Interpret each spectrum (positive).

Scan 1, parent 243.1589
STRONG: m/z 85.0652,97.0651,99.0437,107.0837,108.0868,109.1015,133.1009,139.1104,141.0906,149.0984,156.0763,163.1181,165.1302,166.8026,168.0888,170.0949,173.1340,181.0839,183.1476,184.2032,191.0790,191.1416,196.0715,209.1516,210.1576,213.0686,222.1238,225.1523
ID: Small ions: 109.1015 C8H13+, 85.0652 C5H9O+. Elutes at 4.0 min.

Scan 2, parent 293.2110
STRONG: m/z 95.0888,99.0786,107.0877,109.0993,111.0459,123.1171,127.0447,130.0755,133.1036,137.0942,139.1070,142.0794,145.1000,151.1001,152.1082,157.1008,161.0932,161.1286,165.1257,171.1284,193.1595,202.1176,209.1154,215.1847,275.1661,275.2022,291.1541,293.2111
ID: Ion formula C18H29O3+; adduct and structure open. Elutes at 4.0 min.

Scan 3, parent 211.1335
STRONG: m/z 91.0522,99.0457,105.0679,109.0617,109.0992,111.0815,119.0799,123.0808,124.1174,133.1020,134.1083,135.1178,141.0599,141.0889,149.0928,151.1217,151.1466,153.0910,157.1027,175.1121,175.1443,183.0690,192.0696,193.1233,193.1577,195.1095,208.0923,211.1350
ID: Ion formula C12H19O3+; adduct and structure open. Some main peaks are unassigned, so the spectrum may be mixed. Elutes at 4.1 min.

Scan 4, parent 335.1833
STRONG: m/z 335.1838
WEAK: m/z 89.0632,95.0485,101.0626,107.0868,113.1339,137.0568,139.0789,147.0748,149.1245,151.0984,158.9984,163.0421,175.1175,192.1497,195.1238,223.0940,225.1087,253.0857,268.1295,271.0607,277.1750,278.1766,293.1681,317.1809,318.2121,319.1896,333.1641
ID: Best ion formula, uncertain: C17H28NaO5+. This scan alone may not settle the call. Elutes at 4.1 min.

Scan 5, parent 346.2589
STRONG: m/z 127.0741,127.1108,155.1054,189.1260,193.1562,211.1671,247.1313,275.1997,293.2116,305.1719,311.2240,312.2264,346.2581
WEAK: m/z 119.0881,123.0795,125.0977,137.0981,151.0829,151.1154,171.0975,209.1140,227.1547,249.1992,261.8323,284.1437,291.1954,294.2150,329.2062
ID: Best ion formula, uncertain: C18H36NO5+. This scan alone may not settle the call. Elutes at 4.1 min.

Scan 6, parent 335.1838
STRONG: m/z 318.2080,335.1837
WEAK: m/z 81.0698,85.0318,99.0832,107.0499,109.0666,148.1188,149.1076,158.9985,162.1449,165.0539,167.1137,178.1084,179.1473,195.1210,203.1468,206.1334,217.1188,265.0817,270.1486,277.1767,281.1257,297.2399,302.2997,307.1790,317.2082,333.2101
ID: Best ion formula, uncertain: C17H28NaO5+. This scan alone may not settle the call. Elutes at 4.1 min.

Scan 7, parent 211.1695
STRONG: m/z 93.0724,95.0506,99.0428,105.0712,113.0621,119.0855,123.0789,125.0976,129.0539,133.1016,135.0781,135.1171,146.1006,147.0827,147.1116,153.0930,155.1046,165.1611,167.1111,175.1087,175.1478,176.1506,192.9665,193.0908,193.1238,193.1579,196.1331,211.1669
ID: Ion formula C13H23O2+; adduct and structure open. Some main peaks are unassigned, so the spectrum may be mixed. Elutes at 4.1 min.

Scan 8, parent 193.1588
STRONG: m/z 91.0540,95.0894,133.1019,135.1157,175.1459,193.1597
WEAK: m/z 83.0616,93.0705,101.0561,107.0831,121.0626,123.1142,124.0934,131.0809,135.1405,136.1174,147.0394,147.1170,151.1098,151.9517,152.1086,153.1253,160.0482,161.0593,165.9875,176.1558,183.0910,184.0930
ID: Ion formula C13H21O+; adduct and structure open. Elutes at 4.1 min.

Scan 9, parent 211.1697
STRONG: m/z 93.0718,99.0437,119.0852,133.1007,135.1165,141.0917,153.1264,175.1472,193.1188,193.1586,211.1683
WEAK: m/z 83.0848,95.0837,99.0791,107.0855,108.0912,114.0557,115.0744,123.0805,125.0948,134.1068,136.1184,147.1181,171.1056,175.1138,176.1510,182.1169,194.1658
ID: Ion C13H23O2+, likely [M+H]+ of C13H22O2; structure open. Estimated probability 0.90. Elutes at 4.1 min.
Peak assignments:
- 83.0848 C6H11+ (C7H12O2 lost)
- 99.0437 C5H7O2+ (C8H16 lost)
- 107.0855 C8H11+ (C5H12O2 lost)
- 115.0744 C6H11O2+ (C7H12 lost)
- 123.0805 C8H11O+ (C5H12O lost)
- 133.1007 C10H13+ (C3H10O2 lost)
- 135.1165 C10H15+ (C3H8O2 lost)
- 141.0917 C8H13O2+ (C5H10 lost)
- 153.1264 C10H17O+ (C3H6O lost)
- 175.1472 C13H19+ (2 H2O lost)
- 193.1586 C13H21O+ (H2O lost)
- 211.1683 C13H23O2+ precursor

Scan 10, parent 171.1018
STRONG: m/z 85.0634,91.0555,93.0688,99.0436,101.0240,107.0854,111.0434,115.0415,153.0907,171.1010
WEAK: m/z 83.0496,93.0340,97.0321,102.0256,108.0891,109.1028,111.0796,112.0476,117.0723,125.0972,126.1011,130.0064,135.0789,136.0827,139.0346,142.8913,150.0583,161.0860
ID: Ion formula C9H15O3+; adduct and structure open. Elutes at 4.1 min.

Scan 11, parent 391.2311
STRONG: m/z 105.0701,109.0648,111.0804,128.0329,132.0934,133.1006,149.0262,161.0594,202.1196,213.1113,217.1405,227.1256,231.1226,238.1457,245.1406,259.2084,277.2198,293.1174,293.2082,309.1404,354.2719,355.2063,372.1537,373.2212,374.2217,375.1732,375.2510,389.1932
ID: Best ion formula, uncertain: C20H33F2O5+. This scan alone may not settle the call. Elutes at 4.2 min.

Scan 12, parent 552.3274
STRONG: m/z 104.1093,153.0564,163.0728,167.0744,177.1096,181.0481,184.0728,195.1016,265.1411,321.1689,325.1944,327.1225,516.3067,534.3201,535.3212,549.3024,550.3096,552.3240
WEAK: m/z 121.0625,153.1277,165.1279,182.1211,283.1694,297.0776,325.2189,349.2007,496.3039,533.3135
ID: Neutral losses: 2 H2O to 516.3067. Small ions: 165.1279 C11H17O+, 153.1277 C10H17O+. Elutes at 4.2 min.

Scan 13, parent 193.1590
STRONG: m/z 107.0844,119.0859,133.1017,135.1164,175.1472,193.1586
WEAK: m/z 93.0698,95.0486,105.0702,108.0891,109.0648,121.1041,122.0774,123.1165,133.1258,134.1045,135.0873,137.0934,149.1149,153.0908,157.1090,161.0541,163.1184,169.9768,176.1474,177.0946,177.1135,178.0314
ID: Ion C13H21O+, likely [M+H]+ of C13H20O; structure open. Estimated probability 0.76. Elutes at 4.2 min.
Candidates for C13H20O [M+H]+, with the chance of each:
- Ionone, CC(=O)C=CC1C(C)=CCCC1(C)C (9%)
- 1-(3-methyl-6-prop-1-en-2-ylcyclohex-2-en-1-yl)propan-2-one, C=C(C)C1CCC(C)=CC1CC(C)=O (5%)
- pseudoionone, CC(=O)C=CC=C(C)CCC=C(C)C (4%)
- not listed (82%)
Peak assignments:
- 93.0698 C7H9+ (C6H12O lost)
- 95.0486 C6H7O+ (C7H14 lost)
- 105.0702 C8H9+ (C5H12O lost)
- 109.0648 C7H9O+ (C6H12 lost)
- 119.0859 C9H11+ (C4H10O lost)
- 123.1165 C9H15+ (C4H6O lost)
- 133.1017 C10H13+ (C3H8O lost)
- 135.1164 C10H15+ (C3H6O lost)
- 175.1472 C13H19+ (H2O lost)
- 193.1586 C13H21O+ precursor

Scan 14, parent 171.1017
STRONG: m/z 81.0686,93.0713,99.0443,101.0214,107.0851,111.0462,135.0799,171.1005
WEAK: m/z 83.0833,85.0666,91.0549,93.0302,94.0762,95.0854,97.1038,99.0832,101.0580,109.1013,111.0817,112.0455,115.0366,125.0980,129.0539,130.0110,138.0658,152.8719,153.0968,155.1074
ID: Ion formula C9H15O3+; adduct and structure open. Elutes at 4.2 min.

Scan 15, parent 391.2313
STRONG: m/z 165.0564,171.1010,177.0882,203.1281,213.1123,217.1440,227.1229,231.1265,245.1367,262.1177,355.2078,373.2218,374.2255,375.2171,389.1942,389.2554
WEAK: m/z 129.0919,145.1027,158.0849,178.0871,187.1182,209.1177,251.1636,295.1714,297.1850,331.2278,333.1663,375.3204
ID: Best ion formula, uncertain: C20H33F2O5+. This scan alone may not settle the call. Elutes at 4.2 min.

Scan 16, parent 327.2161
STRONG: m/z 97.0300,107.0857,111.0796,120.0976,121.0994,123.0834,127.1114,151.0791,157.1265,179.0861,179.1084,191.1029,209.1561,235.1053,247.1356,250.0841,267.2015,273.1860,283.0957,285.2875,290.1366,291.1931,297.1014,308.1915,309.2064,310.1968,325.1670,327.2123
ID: Best ion formula, uncertain: C18H31O5+. Some main peaks are unassigned, so the spectrum may be mixed. Elutes at 4.2 min.

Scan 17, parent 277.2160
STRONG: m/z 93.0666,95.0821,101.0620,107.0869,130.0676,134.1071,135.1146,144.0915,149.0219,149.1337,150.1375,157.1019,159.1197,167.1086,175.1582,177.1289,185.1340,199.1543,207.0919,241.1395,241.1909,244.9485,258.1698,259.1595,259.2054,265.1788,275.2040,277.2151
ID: Best ion formula, uncertain: C18H29O2+. Some main peaks are unassigned, so the spectrum may be mixed. Elutes at 4.2 min.

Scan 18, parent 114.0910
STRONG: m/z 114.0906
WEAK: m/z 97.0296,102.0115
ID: Ion formula C6H12NO+; adduct and structure open. This scan alone may not settle the call. Elutes at 4.2 min.

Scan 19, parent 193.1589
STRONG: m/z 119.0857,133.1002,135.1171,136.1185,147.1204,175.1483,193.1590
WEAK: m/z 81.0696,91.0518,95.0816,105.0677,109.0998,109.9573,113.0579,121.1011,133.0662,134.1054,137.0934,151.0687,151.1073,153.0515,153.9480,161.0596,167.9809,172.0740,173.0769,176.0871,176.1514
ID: Ion C13H21O+, likely [M+H]+ of C13H20O; structure open. Estimated probability 0.77. Elutes at 4.2 min.
Candidates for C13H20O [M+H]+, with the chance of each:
- beta-ionone, CC(=O)C=CC1=C(C)CCCC1(C)C (16%)
- Ionone, CC(=O)C=CC1C(C)=CCCC1(C)C (13%)
- pseudoionone, CC(=O)C=CC=C(C)CCC=C(C)C (10%)
- C=C(C)C1CCC(C)=C1CCC(C)=O (5%)
- 4-(2,6,6-trimethylcyclohexen-1-yl)buta-1,3-dien-2-ol, C=C(O)C=CC1=C(C)CCCC1(C)C (5%)
- not listed (51%)
Peak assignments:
- 81.0696 C6H9+ (C7H12O lost)
- 119.0857 C9H11+ (C4H10O lost)
- 121.1011 C9H13+ (C4H8O lost)
- 133.1002 C10H13+ (C3H8O lost)
- 135.1171 C10H15+ (C3H6O lost)
- 175.1483 C13H19+ (H2O lost)
- 193.1590 C13H21O+ precursor

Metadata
Listed for the study as a whole: Homo sapiens, environmental samples
Instrument: maXis
Study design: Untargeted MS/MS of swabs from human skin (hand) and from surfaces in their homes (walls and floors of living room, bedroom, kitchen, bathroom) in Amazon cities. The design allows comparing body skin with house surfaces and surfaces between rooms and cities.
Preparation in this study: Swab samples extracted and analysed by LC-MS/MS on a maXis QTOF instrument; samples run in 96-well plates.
This injection: material: house floor surface
Title: Amazon skin and environmental samples
